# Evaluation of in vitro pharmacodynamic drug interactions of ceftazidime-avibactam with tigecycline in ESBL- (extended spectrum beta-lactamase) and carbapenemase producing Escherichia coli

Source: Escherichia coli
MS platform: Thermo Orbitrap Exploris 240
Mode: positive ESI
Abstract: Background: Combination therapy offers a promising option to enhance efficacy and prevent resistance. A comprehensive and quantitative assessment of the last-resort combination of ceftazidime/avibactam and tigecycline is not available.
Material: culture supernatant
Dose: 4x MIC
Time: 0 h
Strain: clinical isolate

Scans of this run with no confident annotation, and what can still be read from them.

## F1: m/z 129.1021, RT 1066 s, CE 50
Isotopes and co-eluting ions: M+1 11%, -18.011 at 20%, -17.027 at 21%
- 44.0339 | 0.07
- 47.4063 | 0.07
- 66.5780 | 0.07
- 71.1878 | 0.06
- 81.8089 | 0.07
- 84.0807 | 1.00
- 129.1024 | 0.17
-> C6H13N2O+; most likely C6H12N2O as [M+H]+. No structure assigned. A better scan would help confirm this. Estimated probability 0.80.
Peak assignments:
  84.0807 = C5H10N+ (CH3NO lost)
  129.1024 = C6H13N2O+ (precursor)
Possible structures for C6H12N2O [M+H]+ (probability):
  NC1CCCCNC1=O: 0.31
  none of these: 0.69

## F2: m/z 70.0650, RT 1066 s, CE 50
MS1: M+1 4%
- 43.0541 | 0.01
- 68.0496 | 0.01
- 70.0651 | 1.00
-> The ion is C4H8N+. Estimated probability 0.99.
Peak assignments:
  43.0541 = C3H7+ (HCN lost)
  70.0651 = C4H8N+ (precursor)

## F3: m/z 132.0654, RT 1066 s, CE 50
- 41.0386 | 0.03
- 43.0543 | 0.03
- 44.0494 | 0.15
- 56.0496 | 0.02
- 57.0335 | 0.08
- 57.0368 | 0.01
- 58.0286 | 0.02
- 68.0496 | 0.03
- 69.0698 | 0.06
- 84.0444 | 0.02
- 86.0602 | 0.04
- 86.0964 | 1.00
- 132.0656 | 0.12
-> The ion is C5H10NO3+. Some main peaks are unassigned, so the spectrum may be mixed. The spectrum may be mixed.

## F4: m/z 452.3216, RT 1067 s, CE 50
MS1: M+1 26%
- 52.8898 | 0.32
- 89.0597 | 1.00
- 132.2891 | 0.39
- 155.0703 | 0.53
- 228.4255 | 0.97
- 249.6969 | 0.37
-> The ion is C22H46NO8+. A better scan would help confirm this. Some main peaks are unassigned, so the spectrum may be mixed.

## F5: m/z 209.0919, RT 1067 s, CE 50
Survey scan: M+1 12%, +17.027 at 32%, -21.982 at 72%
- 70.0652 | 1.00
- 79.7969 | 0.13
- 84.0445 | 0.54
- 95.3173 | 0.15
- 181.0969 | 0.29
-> The ion is C10H13N2O3+. Likely class: Carboxylic acids and derivatives. Estimated probability 1.00.
Peak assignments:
  70.0652 = C4H8N+
  84.0445 = C4H6NO+
  181.0969 = C9H13N2O2+ (CO lost)
Possible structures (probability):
  1,7-diazatricyclo[7.3.0.03,7]dodecane-2,6,8-trione, O=C1C2CCC(=O)N2C(=O)C2CCCN12 as [M+H]+: 0.21
  Cyclo(Pro-Glu), O=C(O)CCC1NC(=O)C2CCCN2C1=O as [M+H-H2O]+: 0.10
  PyroGlu-Pro, O=C1CCC(C(=O)N2CCCC2C(=O)O)N1 as [M+H-H2O]+: 0.06
  none of these: 0.63

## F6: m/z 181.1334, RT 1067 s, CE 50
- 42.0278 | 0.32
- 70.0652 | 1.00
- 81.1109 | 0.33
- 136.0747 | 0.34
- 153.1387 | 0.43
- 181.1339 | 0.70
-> C10H17N2O+; most likely C10H16N2O as [M+H]+. No structure assigned. Estimated probability 0.78.
Peak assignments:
  70.0652 = C4H8N+
  136.0747 = C8H10NO+ (C2H7N lost)
  153.1387 = C9H17N2+ (CO lost)
  181.1339 = C10H17N2O+ (precursor)
Possible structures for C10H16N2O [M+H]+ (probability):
  2-(3,4-dihydro-2H-pyrrol-4-yl)piperidine-1-carbaldehyde, O=CN1CCCCC1C1C=NCC1: 0.28
  Smipine, O=CN1CCCCC1C1=NCCC1: 0.08
  none of these: 0.64

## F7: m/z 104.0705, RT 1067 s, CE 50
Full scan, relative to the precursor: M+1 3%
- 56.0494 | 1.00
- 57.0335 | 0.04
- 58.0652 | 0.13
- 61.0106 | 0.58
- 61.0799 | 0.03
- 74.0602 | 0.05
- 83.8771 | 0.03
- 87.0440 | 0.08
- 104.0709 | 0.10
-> C4H10NO2+; most likely C4H9NO2 as [M+H]+. No structure assigned. Estimated probability 0.86.
Peak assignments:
  56.0494 = C3H6N+ (CH4O2 lost)
  57.0335 = C3H5O+ (CH5NO lost)
  58.0652 = C3H8N+ (CH2O2 lost)
  74.0602 = C3H8NO+ (CH2O lost)
  87.0440 = C4H7O2+ (NH3 lost)
  104.0709 = C4H10NO2+ (precursor)
Possible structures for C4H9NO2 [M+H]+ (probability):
  (3-aminooxetan-3-yl)methanol, NC1(CO)COC1: 0.11
  none of these: 0.89

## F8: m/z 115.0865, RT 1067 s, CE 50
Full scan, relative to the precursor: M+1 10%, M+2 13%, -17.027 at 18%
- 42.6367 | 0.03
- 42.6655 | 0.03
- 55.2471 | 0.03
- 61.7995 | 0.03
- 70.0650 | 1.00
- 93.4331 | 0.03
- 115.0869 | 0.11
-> The ion is C5H11N2O+. Likely class: Carboxylic acids and derivatives. A better scan would help confirm this. Estimated probability 0.98.
Peak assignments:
  70.0650 = C4H8N+ (CH3NO lost)
  115.0869 = C5H11N2O+ (precursor)
Possible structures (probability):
  Ornithine, NCCCC(N)C(=O)O as [M+H-H2O]+: 0.30
  prolinamide, NC(=O)C1CCCN1 as [M+H]+: 0.07
  3-aminopiperidin-2-one, NC1CCCNC1=O as [M+H]+: 0.04
  none of these: 0.59

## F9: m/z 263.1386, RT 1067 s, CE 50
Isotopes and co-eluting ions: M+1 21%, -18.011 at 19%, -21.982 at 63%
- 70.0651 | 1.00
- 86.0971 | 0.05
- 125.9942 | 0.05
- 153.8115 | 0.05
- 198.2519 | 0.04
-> Tentative composition C14H19N2O3+. Estimated probability 0.51.
Peak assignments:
  70.0651 = C4H8N+
  86.0971 = C5H12N+
Possible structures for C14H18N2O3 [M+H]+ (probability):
  Prolylyphenylalanine, O=C(O)C(Cc1ccccc1)NC(=O)C1CCCN1: 0.28
  none of these: 0.72

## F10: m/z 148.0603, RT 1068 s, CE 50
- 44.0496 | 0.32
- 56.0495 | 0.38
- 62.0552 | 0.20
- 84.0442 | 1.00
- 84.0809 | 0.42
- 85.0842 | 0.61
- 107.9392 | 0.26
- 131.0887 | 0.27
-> Likely glutamic acid, NC(CCC(=O)O)C(=O)O (C5H9NO4, [M+H]+). The spectrum may be mixed.

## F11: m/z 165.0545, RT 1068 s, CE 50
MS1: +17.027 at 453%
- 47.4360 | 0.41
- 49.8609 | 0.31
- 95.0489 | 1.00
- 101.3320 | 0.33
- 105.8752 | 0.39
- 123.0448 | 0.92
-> The ion is C9H9O3+. A better scan would help confirm this. Estimated probability 0.98.
Peak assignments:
  95.0489 = C6H7O+ (C3H2O2 lost)
  123.0448 = C7H7O2+ (C2H2O lost)

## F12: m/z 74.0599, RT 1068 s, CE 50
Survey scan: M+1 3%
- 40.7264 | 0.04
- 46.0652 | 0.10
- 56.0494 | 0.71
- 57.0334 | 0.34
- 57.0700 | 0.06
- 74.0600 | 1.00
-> C3H8NO+; most likely C3H7NO as [M+H]+. No structure assigned. Estimated probability 0.89.
Peak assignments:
  46.0652 = C2H8N+ (CO lost)
  56.0494 = C3H6N+ (H2O lost)
  57.0334 = C3H5O+ (NH3 lost)
  74.0600 = C3H8NO+ (precursor)
Possible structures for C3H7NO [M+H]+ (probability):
  Aminoacetone, CC(=O)CN: 0.39
  Propanamide, CCC(N)=O: 0.09
  2-aminoprop-2-en-1-ol, C=C(N)CO: 0.03
  none of these: 0.49

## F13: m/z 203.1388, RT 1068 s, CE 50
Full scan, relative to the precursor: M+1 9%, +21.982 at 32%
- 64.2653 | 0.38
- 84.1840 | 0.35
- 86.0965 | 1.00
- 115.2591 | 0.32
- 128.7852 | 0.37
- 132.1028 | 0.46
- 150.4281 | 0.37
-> C9H19N2O3+; most likely C9H18N2O3 as [M+H]+. No structure assigned. Some main peaks are unassigned, so the spectrum may be mixed.

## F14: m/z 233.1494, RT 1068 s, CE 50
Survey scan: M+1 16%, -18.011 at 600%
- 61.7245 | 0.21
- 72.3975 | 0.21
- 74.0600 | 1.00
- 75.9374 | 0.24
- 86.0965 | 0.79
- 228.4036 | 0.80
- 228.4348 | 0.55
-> C10H21N2O4+; most likely C10H20N2O4 as [M+H]+. No structure assigned. Some main peaks are unassigned, so the spectrum may be mixed.

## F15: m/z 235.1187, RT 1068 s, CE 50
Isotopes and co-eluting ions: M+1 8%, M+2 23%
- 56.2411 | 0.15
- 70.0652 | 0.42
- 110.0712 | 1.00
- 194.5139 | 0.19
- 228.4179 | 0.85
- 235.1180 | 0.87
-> Likely Cyclo(his-pro), O=C1C(Cc2cnc[nH]2)N=C(O)C2CCCN12 (C11H14N4O2, [M+H]+). Likely class: Carboxylic acids and derivatives. Estimated probability 0.88.
Peak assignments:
  70.0652 = C4H8N+ pyrrolinium (proline/pyrrolidine immonium)
  110.0712 = C5H8N3+ histidine immonium
  235.1180 = C11H15N4O2+ (precursor)
Possible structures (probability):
  Cyclo(his-pro), O=C1C(Cc2cnc[nH]2)N=C(O)C2CCCN12 as [M+H]+: 0.88
  Pro-His, O=C(O)C(Cc1cnc[nH]1)NC(=O)C1CCCN1 as [M+H-H2O]+: 0.05
  none of these: 0.07

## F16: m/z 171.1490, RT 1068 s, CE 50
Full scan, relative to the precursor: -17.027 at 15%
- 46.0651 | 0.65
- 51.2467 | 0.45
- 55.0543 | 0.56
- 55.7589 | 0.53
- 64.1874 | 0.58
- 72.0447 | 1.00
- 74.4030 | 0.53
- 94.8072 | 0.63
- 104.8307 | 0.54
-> C9H19N2O+; most likely C9H18N2O as [M+H]+. No structure assigned. Some main peaks are unassigned, so the spectrum may be mixed.

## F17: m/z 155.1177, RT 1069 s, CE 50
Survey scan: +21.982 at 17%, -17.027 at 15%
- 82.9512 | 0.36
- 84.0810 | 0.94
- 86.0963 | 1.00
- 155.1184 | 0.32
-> C8H15N2O+; most likely C8H14N2O as [M+H]+. No structure assigned. Estimated probability 0.87.
Peak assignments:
  84.0810 = C5H10N+ (C3H5NO lost)
  86.0963 = C5H12N+ (C3H3NO lost)
  155.1184 = C8H15N2O+ (precursor)

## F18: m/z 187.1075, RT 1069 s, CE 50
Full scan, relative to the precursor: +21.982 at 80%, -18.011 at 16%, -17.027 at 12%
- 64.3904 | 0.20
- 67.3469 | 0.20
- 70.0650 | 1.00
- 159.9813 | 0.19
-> C8H15N2O3+; most likely C8H14N2O3 as [M+H]+. No structure assigned. Likely class: Carboxylic acids and derivatives. A better scan would help confirm this. Estimated probability 0.79.
Peak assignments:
  70.0650 = C4H8N+
Possible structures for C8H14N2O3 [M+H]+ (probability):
  Alanyl-proline, CC(N)C(=O)N1CCCC1C(=O)O: 0.31
  Methyl prolylglycinate, COC(=O)CNC(=O)C1CCCN1: 0.04
  none of these: 0.65

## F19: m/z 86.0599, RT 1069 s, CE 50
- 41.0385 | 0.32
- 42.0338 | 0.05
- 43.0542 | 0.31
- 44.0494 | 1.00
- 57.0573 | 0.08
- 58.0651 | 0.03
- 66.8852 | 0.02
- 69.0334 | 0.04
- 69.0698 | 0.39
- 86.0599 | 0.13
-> C4H8NO+; most likely C4H7NO as [M+H]+. No structure assigned. Estimated probability 0.90. The spectrum may be mixed.
Peak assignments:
  41.0385 = C3H5+ (CH3NO lost)
  42.0338 = C2H4N+ (C2H4O lost)
  43.0542 = C3H7+ (HNCO lost)
  44.0494 = C2H6N+ (C2H2O lost)
  69.0334 = C4H5O+ (NH3 lost)
  86.0599 = C4H8NO+ (precursor)
Possible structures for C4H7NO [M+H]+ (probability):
  pyrrolidin-3-one, O=C1CCNC1: 0.10
  2-methylazetidin-3-one, CC1NCC1=O: 0.03
  none of these: 0.87

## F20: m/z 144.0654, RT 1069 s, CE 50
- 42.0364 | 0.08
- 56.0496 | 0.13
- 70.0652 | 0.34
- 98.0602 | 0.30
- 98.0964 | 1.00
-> C6H10NO3+; most likely C6H9NO3 as [M+H]+. No structure assigned. The spectrum may be mixed.

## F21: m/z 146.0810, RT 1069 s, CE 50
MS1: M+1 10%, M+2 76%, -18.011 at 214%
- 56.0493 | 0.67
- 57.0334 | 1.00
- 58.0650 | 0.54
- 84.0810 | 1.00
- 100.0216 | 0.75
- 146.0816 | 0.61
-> Tentative composition C6H12NO3+. Estimated probability 0.79.
Peak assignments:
  56.0493 = C3H6N+ (C3H6O3 lost)
  57.0334 = C3H5O+ (C3H7NO2 lost)
  58.0650 = C3H8N+ (C3H4O3 lost)
  84.0810 = C5H10N+ (CH2O3 lost)
  146.0816 = C6H12NO3+ (precursor)

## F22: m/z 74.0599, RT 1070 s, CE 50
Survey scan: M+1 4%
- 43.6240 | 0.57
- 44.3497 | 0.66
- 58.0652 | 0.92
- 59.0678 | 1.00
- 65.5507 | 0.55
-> The ion is C3H8NO+. A better scan would help confirm this. Some main peaks are unassigned, so the spectrum may be mixed.

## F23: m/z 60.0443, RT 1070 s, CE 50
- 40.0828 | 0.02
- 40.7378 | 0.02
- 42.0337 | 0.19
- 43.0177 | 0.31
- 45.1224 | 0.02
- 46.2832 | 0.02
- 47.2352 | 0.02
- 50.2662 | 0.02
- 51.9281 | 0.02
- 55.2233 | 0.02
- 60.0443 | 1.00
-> C2H6NO+; most likely C2H5NO as [M+H]+. No structure assigned. Estimated probability 0.76.
Peak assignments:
  42.0337 = C2H4N+ (H2O lost)
  43.0177 = C2H3O+ (NH3 lost)
  60.0443 = C2H6NO+ (precursor)
Possible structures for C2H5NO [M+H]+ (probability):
  N-Methylformamide, CNC=O: 0.32
  Aminoacetaldehyde, NCC=O: 0.03
  none of these: 0.65

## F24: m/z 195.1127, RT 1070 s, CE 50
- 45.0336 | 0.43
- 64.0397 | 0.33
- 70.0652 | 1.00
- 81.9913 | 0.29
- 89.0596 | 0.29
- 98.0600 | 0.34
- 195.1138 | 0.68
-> Tentatively O=C1C2CCCN2C(=O)C2CCCN12 or a related isomer (C10H14N2O2, [M+H]+). Estimated probability 0.50. The spectrum may be mixed.
Peak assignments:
  45.0336 = C2H5O+
  64.0397 = CH6NO2+
  70.0652 = C4H8N+
  98.0600 = C5H8NO+ (C5H7NO lost)
  195.1138 = C10H15N2O2+ (precursor)
Possible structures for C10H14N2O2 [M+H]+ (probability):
  O=C1C2CCCN2C(=O)C2CCCN12: 0.27
  C=CCC1NC(=O)C2CCCN2C1=O: 0.05
  none of these: 0.68

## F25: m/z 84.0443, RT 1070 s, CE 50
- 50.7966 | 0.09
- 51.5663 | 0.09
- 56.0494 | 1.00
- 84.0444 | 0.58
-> C4H6NO+; most likely C4H5NO as [M+H]+. No structure assigned. A better scan would help confirm this. Estimated probability 0.79. The spectrum may be mixed.
Peak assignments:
  56.0494 = C3H6N+ (CO lost)
  84.0444 = C4H6NO+ (precursor)
